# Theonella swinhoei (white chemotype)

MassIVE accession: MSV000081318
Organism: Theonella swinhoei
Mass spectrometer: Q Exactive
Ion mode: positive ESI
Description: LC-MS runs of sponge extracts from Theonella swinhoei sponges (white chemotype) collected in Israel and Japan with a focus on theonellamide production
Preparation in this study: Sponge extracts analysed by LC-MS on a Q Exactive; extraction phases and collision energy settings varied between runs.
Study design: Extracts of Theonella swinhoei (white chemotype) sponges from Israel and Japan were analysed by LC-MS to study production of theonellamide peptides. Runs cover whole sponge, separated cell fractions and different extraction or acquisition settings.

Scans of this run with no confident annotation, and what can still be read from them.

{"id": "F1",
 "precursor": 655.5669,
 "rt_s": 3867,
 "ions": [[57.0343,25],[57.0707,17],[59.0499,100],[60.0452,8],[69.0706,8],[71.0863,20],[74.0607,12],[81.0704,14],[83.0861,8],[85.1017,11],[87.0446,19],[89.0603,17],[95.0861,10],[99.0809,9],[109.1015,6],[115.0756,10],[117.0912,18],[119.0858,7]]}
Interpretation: Low-mass fragments fit 119.0858 C9H11+, 117.0912 C6H13O2+, 115.0756 C6H11O2+, 109.1015 C8H13+, 99.0809 C6H11O+, 95.0861 C7H11+, 89.0603 C4H9O2+, 87.0446 C4H7O2+, 85.1017 C6H13+, 83.0861 C6H11+, 81.0704 C6H9+, 74.0607 C3H8NO+, 71.0863 C5H11+, 69.0706 C5H9+, 60.0452 C2H6NO+, 59.0499 C3H7O+, 57.0707 C4H9+, 57.0343 C3H5O+.

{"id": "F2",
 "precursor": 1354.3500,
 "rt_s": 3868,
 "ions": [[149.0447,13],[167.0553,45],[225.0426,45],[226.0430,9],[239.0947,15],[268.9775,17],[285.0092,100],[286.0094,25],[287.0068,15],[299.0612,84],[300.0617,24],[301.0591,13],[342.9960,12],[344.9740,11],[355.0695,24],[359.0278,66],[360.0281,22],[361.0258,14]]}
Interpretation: Likely siloxane background ion. Confidence 0.95.

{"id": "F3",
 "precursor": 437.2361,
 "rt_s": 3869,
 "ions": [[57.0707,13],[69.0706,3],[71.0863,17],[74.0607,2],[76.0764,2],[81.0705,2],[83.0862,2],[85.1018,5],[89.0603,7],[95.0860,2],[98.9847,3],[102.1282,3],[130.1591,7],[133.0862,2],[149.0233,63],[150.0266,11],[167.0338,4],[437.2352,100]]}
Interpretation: Low-mass fragments fit 130.1591 C8H20N+, 89.0603 C4H9O2+, 85.1018 C6H13+, 71.0863 C5H11+, 57.0707 C4H9+.

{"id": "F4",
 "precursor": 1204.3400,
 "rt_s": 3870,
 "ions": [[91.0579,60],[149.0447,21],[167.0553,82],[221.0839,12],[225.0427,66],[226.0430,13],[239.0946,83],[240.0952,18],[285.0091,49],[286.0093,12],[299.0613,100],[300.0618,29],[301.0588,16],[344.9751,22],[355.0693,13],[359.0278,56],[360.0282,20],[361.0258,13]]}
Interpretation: Likely siloxane background ion. Confidence 0.95.

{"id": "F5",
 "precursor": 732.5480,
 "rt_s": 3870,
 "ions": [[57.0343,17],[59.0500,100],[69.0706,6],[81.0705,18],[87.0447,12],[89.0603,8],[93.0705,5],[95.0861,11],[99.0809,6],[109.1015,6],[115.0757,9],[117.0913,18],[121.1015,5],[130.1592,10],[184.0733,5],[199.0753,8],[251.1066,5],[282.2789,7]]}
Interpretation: Low-mass fragments fit 130.1592 C8H20N+, 121.1015 C9H13+, 117.0913 C6H13O2+, 115.0757 C6H11O2+, 109.1015 C8H13+, 99.0809 C6H11O+, 95.0861 C7H11+, 89.0603 C4H9O2+, 87.0447 C4H7O2+, 81.0705 C6H9+, 69.0706 C5H9+, 59.0500 C3H7O+, 57.0343 C3H5O+.

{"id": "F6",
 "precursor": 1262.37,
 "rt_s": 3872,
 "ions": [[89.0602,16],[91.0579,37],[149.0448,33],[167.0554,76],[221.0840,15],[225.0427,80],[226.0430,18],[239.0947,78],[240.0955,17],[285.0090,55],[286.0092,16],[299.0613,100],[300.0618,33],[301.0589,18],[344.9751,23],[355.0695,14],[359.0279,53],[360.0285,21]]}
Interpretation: Low-mass fragments fit 89.0602 C4H9O2+.

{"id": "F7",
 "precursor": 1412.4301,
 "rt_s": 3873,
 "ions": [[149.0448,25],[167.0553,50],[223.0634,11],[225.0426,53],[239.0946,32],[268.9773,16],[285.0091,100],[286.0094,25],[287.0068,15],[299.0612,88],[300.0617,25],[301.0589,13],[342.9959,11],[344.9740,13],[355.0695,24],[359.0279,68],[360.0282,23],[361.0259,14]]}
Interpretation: Likely siloxane background ion. Confidence 0.95.

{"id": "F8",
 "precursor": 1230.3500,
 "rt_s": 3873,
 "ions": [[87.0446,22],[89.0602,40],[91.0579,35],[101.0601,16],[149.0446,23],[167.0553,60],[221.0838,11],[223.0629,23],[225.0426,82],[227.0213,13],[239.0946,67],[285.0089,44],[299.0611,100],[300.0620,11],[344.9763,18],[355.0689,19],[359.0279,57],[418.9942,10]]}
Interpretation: Likely siloxane background ion. Confidence 0.95.

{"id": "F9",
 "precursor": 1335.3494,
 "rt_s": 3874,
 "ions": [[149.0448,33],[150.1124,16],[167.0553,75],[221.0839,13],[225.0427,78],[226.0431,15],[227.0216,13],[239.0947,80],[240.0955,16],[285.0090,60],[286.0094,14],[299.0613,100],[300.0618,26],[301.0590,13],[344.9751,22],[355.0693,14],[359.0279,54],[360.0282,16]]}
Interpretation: Likely siloxane background ion. Confidence 0.95.

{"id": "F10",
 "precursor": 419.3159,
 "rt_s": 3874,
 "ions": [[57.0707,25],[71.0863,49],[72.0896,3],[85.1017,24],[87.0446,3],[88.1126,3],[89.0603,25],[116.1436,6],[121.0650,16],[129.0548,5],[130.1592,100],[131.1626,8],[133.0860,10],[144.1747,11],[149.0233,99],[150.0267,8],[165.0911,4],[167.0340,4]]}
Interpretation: Low-mass fragments fit 144.1747 C9H22N+, 130.1592 C8H20N+, 121.0650 C8H9O+, 116.1436 C7H18N+, 89.0603 C4H9O2+, 85.1017 C6H13+, 71.0863 C5H11+, 57.0707 C4H9+.

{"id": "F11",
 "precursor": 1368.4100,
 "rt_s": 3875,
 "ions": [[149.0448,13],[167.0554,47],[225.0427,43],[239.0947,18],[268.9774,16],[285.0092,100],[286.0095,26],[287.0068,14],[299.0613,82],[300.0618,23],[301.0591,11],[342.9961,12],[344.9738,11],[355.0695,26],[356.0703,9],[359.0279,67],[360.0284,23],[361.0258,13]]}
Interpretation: Likely siloxane background ion. Confidence 0.95.

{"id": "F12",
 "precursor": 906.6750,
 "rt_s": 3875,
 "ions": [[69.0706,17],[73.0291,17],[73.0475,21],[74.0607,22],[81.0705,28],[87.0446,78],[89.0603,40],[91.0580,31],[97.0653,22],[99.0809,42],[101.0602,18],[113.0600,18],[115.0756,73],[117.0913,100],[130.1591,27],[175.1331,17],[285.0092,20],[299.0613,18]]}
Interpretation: Low-mass fragments fit 130.1591 C8H20N+, 117.0913 C6H13O2+, 115.0756 C6H11O2+, 113.0600 C6H9O2+, 101.0602 C5H9O2+, 99.0809 C6H11O+, 97.0653 C6H9O+, 89.0603 C4H9O2+, 87.0446 C4H7O2+, 81.0705 C6H9+, 74.0607 C3H8NO+, 73.0291 C3H5O2+, 69.0706 C5H9+.

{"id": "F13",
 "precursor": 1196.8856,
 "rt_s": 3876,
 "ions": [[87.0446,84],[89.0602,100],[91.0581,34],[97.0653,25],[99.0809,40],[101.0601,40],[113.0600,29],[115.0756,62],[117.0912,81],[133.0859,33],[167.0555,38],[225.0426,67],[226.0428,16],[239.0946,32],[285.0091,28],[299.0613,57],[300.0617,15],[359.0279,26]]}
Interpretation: Low-mass fragments fit 117.0912 C6H13O2+, 115.0756 C6H11O2+, 113.0600 C6H9O2+, 101.0601 C5H9O2+, 99.0809 C6H11O+, 97.0653 C6H9O+, 89.0602 C4H9O2+, 87.0446 C4H7O2+.

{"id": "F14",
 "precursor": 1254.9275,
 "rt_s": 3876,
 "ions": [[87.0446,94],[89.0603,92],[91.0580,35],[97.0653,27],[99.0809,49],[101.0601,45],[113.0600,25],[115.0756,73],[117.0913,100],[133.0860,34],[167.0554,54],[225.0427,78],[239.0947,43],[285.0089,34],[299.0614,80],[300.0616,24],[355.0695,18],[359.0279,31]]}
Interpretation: Low-mass fragments fit 117.0913 C6H13O2+, 115.0756 C6H11O2+, 113.0600 C6H9O2+, 101.0601 C5H9O2+, 99.0809 C6H11O+, 97.0653 C6H9O+, 89.0603 C4H9O2+, 87.0446 C4H7O2+.

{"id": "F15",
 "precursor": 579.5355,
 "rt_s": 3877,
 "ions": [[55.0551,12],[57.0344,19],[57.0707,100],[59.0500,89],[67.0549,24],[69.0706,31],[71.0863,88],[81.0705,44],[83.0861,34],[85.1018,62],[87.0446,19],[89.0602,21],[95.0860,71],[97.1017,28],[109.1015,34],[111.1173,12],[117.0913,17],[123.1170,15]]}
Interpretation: Low-mass fragments fit 123.1170 C9H15+, 117.0913 C6H13O2+, 111.1173 C8H15+, 109.1015 C8H13+, 97.1017 C7H13+, 95.0860 C7H11+, 89.0602 C4H9O2+, 87.0446 C4H7O2+, 85.1018 C6H13+, 83.0861 C6H11+, 81.0705 C6H9+, 71.0863 C5H11+, 69.0706 C5H9+, 67.0549 C5H7+, 59.0500 C3H7O+, 57.0707 C4H9+.

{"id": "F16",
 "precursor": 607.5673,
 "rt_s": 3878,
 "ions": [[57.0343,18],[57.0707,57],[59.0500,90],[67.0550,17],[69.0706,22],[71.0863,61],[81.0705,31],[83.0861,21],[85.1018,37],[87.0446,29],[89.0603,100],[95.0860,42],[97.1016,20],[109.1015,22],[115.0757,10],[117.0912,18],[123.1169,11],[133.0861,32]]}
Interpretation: Low-mass fragments fit 123.1169 C9H15+, 117.0912 C6H13O2+, 115.0757 C6H11O2+, 109.1015 C8H13+, 97.1016 C7H13+, 95.0860 C7H11+, 89.0603 C4H9O2+, 87.0446 C4H7O2+, 85.1018 C6H13+, 83.0861 C6H11+, 81.0705 C6H9+, 71.0863 C5H11+, 69.0706 C5H9+, 67.0550 C5H7+, 59.0500 C3H7O+, 57.0707 C4H9+, 57.0343 C3H5O+.

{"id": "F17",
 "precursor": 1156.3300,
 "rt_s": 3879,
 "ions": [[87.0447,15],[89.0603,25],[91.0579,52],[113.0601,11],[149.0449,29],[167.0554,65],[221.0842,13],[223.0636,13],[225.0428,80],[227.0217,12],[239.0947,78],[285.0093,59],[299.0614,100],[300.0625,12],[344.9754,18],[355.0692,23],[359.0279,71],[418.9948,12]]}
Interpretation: Likely siloxane background ion. Confidence 0.95.

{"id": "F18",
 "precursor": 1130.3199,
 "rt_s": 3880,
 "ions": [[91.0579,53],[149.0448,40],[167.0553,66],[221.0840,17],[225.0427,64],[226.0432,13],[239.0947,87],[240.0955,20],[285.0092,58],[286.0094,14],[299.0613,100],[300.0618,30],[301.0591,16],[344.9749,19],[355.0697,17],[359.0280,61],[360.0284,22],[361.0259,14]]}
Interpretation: Likely siloxane background ion. Confidence 0.95.

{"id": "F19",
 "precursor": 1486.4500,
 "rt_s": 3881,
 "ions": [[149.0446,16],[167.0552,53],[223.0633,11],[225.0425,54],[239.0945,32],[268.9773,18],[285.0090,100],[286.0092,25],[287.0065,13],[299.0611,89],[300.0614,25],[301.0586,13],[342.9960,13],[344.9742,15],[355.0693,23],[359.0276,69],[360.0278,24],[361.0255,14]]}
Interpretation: Likely siloxane background ion. Confidence 0.95.

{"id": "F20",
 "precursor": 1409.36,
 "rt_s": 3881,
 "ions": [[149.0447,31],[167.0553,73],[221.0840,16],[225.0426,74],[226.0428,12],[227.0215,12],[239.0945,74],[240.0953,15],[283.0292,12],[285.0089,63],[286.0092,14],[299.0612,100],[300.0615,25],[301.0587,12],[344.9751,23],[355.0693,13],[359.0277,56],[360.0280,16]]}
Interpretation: Likely siloxane background ion. Confidence 0.95.

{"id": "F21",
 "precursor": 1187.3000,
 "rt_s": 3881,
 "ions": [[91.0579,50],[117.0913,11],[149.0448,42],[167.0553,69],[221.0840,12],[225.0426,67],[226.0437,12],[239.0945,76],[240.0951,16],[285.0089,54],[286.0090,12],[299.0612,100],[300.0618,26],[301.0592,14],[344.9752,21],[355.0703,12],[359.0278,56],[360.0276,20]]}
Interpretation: Likely siloxane background ion. Confidence 0.95.

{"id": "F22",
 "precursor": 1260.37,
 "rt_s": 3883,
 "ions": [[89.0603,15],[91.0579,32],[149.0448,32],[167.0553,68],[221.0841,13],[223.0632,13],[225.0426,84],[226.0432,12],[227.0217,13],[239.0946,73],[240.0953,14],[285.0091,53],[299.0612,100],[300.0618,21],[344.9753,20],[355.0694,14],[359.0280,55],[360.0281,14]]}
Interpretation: Likely siloxane background ion. Confidence 0.95.

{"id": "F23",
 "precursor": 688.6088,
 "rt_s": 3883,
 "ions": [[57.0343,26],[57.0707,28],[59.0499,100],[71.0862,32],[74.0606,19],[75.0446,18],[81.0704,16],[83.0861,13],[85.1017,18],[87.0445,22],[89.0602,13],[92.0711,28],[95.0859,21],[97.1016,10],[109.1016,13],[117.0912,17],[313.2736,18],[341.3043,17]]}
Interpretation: Low-mass fragments fit 117.0912 C6H13O2+, 109.1016 C8H13+, 97.1016 C7H13+, 95.0859 C7H11+, 92.0711 C3H10NO2+, 89.0602 C4H9O2+, 87.0445 C4H7O2+, 85.1017 C6H13+, 83.0861 C6H11+, 81.0704 C6H9+, 75.0446 C3H7O2+, 74.0606 C3H8NO+, 71.0862 C5H11+, 59.0499 C3H7O+, 57.0707 C4H9+, 57.0343 C3H5O+.

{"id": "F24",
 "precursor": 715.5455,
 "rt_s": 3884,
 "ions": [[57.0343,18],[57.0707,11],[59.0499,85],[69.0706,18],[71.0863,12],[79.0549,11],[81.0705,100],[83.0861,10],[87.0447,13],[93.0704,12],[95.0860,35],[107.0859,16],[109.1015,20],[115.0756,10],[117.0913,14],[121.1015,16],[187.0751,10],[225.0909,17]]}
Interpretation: Low-mass fragments fit 121.1015 C9H13+, 117.0913 C6H13O2+, 115.0756 C6H11O2+, 109.1015 C8H13+, 107.0859 C8H11+, 95.0860 C7H11+, 93.0704 C7H9+, 87.0447 C4H7O2+, 83.0861 C6H11+, 81.0705 C6H9+, 79.0549 C6H7+, 71.0863 C5H11+, 69.0706 C5H9+, 59.0499 C3H7O+, 57.0707 C4H9+, 57.0343 C3H5O+.

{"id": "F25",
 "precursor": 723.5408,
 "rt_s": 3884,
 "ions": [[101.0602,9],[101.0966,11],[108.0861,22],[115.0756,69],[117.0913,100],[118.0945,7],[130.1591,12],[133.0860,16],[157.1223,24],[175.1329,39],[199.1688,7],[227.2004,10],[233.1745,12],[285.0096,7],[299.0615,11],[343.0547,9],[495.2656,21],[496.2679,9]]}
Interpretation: Low-mass fragments fit 130.1591 C8H20N+, 117.0913 C6H13O2+, 115.0756 C6H11O2+, 101.0966 C6H13O+, 101.0602 C5H9O2+.
